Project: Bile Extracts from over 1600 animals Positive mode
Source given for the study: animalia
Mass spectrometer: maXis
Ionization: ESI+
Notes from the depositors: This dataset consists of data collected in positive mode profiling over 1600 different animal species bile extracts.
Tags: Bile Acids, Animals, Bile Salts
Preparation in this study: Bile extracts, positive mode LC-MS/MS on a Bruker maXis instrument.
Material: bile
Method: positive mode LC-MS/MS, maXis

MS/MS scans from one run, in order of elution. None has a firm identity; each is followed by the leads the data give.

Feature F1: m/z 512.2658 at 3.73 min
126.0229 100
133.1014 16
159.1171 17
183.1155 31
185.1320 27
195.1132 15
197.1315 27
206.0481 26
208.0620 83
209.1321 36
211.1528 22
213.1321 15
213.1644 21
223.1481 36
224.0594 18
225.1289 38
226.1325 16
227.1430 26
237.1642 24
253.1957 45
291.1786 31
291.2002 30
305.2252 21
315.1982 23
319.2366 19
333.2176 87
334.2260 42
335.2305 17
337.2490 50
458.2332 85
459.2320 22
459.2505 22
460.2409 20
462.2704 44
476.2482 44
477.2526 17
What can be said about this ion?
Likely formula C26H41NO7S ([M+H]+, ion C26H42NO7S+). Class: Steroids and steroid derivatives. This scan alone may not settle the call.

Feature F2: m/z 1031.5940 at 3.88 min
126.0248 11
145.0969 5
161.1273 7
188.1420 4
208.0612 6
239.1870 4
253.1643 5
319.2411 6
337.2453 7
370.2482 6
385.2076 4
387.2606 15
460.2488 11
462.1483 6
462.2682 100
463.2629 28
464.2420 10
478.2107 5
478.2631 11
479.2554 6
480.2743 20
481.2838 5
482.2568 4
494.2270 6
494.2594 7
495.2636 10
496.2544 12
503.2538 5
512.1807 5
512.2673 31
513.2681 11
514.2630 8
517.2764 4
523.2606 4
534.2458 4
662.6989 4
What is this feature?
Tentative composition C52H91N2O14S2+. This scan alone may not settle the call.

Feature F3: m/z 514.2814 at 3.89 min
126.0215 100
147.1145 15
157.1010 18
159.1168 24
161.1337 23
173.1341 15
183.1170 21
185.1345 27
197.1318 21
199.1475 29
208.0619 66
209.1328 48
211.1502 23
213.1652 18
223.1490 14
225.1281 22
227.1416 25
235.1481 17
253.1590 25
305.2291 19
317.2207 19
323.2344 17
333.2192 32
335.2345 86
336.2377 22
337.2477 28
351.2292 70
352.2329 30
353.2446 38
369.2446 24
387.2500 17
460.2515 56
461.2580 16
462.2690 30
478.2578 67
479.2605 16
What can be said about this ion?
Fragments: 335.2345 C24H31O+, 126.0215 C2H8NO3S+. Likely formula C26H43NO7S ([M+H]+, ion C26H44NO7S+). Class: Steroids and steroid derivatives.
Structure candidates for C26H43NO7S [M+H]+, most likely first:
  7-oxo-taurodeoxycholate, CC(CCC(=O)NCCS(=O)(=O)O)C1CCC2C3C(=O)CC4CC(O)CCC4(C)C3CC(O)C12C: 0.11
  CC(CCC(=O)NCCS(=O)(=O)O)C1CCC2C3C(=O)C(O)C4CC(O)CCC4(C)C3CCC12C (in silico): 0.06
  none of these: 0.83
